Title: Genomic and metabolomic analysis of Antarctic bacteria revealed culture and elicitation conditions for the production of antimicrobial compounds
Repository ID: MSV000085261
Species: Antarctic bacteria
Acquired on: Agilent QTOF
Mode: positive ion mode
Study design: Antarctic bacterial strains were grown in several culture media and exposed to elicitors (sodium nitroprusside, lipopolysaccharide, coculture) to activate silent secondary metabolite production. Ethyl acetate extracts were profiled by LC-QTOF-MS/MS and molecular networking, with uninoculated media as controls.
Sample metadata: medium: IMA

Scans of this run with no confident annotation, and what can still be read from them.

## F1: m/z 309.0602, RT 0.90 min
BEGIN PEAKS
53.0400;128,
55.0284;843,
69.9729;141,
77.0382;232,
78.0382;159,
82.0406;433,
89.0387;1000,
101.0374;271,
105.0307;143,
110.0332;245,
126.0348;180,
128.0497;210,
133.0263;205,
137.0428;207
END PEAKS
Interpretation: Low-mass fragments fit 128.0497 C9H6N+, 110.0332 C4H4N3O+, 89.0387 C7H5+, 55.0284 C2H3N2+, 53.0400 C4H5+.

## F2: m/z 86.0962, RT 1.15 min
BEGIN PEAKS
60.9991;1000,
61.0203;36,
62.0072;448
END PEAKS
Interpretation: Best ion formula, uncertain: C5H12N+. Some main peaks are unassigned, so the spectrum may be mixed.

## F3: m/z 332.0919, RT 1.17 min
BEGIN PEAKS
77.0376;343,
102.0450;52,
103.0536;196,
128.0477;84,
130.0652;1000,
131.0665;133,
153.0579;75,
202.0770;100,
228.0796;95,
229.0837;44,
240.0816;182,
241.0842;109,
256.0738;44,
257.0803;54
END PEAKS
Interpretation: Ranked ion formulas (unconfirmed): C15H19NNaO4S+ 0.09. Low-mass fragments fit 130.0652 C9H8N+. Commonly read as 130.0652 (indole methylene), though other structures fit.
